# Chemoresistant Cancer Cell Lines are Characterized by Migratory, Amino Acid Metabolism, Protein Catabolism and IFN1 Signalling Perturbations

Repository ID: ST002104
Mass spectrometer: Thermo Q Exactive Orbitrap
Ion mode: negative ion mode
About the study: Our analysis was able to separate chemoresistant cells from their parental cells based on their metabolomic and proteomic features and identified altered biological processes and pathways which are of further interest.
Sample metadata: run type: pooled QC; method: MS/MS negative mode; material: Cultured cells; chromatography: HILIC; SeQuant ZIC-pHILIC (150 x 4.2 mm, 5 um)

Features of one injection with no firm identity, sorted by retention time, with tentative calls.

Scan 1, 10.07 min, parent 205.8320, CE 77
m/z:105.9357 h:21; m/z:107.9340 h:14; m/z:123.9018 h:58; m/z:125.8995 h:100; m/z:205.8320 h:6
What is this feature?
Reads as inorganic or metal-containing ion.

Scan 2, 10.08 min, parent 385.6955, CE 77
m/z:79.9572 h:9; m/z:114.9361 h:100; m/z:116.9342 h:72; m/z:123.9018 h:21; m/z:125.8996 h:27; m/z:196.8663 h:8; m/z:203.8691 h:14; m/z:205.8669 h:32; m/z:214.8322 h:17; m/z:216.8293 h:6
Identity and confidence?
Reads as inorganic or metal-containing ion.

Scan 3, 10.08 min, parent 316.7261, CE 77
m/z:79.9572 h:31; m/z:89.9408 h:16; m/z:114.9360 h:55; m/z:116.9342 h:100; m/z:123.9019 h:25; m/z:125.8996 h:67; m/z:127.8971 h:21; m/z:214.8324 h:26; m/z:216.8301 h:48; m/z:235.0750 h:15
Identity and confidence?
Reads as inorganic or metal-containing ion.

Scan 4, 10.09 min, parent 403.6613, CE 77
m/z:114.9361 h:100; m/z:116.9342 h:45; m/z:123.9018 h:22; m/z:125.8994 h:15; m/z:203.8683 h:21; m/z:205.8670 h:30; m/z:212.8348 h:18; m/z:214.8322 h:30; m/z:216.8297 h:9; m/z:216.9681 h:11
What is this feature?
Reads as inorganic or metal-containing ion.

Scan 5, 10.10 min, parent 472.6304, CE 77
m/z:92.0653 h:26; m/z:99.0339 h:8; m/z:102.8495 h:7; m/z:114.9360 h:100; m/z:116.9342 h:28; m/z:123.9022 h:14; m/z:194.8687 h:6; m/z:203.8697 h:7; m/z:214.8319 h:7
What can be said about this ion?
Reads as inorganic or metal-containing ion.

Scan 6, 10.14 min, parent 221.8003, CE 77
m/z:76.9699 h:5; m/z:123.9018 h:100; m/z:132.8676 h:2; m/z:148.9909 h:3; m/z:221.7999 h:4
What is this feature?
Reads as inorganic or metal-containing ion.

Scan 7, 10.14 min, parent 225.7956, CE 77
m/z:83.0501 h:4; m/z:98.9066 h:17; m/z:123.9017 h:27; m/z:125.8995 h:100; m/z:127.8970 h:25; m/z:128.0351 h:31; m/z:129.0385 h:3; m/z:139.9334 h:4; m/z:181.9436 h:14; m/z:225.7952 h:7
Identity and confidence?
Reads as inorganic or metal-containing ion.

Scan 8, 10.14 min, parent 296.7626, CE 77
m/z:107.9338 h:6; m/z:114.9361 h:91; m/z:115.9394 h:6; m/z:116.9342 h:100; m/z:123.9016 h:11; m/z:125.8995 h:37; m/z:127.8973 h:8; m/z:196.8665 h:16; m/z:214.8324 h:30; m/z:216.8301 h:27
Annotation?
Reads as inorganic or metal-containing ion.

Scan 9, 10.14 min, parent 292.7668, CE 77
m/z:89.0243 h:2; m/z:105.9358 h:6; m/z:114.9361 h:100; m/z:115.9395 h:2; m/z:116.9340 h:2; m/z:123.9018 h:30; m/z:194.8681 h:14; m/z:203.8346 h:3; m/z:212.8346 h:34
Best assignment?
Reads as inorganic or metal-containing ion.

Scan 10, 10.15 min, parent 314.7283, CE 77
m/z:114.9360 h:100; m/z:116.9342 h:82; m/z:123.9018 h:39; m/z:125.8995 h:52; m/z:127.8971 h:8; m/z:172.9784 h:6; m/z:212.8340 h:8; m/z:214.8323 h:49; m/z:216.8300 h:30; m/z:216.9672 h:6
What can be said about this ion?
Reads as inorganic or metal-containing ion.

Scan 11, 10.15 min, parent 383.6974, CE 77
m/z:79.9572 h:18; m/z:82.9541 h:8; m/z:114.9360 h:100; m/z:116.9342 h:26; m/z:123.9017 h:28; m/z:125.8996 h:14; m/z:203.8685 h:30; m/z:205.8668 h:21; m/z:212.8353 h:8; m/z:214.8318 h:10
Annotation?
Reads as inorganic or metal-containing ion.

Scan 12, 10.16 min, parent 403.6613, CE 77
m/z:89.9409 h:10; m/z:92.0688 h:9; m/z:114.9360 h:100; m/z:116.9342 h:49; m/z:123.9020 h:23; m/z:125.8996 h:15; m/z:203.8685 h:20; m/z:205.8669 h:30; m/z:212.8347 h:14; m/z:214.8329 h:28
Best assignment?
Reads as inorganic or metal-containing ion.

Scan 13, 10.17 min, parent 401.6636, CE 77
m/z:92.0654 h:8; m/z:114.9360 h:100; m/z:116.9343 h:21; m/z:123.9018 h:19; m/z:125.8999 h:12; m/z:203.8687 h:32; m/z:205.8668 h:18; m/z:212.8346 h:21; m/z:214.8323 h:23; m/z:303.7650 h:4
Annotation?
Reads as inorganic or metal-containing ion.

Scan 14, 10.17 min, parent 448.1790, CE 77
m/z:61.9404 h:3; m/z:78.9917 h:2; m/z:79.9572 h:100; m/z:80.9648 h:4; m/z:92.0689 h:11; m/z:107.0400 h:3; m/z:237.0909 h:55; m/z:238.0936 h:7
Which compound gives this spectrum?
Formula candidates: C23H30NO6S- (64% of fragment height).

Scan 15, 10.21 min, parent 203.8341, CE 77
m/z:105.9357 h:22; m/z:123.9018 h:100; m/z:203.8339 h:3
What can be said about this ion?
Reads as inorganic or metal-containing ion.

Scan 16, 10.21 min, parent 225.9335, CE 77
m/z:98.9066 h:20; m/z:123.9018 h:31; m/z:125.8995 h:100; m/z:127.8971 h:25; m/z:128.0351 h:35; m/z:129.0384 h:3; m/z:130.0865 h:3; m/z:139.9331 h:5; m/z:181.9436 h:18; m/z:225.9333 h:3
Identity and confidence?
Reads as inorganic or metal-containing ion. The spectrum may be mixed.

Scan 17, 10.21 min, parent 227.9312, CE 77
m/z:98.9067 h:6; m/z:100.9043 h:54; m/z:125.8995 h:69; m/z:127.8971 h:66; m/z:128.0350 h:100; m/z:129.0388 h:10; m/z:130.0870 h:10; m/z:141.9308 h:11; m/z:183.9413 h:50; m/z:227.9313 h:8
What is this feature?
Reads as inorganic or metal-containing ion.

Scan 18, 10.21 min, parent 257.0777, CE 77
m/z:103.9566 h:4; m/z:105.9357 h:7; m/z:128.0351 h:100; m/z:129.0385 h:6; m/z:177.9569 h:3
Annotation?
The ion at 128.0351 would be the monomer if this is a proton-bound dimer. Neutral losses: C5H7NO3 to 128.0351. Formula candidates: C10H13N2O6- (50% of fragment height). Top candidate: [M-H]- of C10H14N2O6.

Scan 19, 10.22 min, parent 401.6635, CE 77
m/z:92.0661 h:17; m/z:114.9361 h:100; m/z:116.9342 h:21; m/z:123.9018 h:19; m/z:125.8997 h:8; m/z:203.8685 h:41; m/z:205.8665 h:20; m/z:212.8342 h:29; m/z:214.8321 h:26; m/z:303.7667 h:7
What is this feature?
Reads as inorganic or metal-containing ion.

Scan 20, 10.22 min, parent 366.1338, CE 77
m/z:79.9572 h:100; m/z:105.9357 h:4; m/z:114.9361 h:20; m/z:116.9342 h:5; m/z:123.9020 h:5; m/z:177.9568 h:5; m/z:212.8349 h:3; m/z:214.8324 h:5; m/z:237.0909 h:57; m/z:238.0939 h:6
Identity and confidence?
Neutral losses: C5H7NO3 to 237.0909. Formula candidates: C13H24N3O7S- (43% of fragment height).

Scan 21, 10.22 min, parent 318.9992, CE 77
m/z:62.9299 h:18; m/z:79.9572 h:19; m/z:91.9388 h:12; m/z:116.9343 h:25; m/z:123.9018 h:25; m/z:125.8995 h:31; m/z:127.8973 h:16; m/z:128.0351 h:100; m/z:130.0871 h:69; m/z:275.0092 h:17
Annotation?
Reads as inorganic or metal-containing ion. The spectrum may be mixed.

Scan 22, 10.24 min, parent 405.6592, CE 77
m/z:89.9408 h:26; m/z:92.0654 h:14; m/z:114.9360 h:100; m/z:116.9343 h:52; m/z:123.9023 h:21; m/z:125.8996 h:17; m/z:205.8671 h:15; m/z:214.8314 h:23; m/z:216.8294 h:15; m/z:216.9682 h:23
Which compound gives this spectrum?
Reads as inorganic or metal-containing ion. The spectrum may be mixed.

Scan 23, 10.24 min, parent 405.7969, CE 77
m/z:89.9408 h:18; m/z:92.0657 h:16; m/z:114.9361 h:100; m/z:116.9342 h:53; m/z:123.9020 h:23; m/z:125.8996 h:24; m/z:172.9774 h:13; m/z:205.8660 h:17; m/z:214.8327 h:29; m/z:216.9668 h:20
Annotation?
Reads as inorganic or metal-containing ion.

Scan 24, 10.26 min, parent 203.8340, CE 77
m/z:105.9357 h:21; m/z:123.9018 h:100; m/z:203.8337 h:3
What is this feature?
Reads as inorganic or metal-containing ion.

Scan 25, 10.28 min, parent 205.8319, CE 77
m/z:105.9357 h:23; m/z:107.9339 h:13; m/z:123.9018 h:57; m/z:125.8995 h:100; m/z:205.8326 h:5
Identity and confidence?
Reads as inorganic or metal-containing ion.

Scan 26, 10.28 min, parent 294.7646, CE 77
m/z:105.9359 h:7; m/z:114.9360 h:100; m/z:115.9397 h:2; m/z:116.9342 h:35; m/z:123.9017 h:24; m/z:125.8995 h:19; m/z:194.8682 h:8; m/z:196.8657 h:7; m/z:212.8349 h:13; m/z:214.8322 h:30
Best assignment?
Reads as inorganic or metal-containing ion.

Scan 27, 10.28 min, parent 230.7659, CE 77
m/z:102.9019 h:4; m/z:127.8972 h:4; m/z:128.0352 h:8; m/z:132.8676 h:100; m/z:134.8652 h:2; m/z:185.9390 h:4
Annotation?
Reads as inorganic or metal-containing ion.

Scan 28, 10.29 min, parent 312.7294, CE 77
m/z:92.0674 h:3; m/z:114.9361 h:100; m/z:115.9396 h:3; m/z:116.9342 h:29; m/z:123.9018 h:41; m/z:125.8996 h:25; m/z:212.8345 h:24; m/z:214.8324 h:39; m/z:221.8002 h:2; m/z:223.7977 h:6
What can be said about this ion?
Reads as inorganic or metal-containing ion.

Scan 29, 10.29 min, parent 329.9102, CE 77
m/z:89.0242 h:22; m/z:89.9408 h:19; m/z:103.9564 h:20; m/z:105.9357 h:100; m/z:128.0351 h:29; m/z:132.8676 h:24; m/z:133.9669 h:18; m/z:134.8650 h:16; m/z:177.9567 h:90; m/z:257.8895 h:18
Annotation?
Reads as inorganic or metal-containing ion.

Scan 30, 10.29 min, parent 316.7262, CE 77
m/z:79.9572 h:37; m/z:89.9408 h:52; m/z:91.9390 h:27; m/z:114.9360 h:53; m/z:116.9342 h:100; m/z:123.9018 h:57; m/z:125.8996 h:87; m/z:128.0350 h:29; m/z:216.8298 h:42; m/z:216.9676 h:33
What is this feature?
Reads as inorganic or metal-containing ion. The spectrum may be mixed.
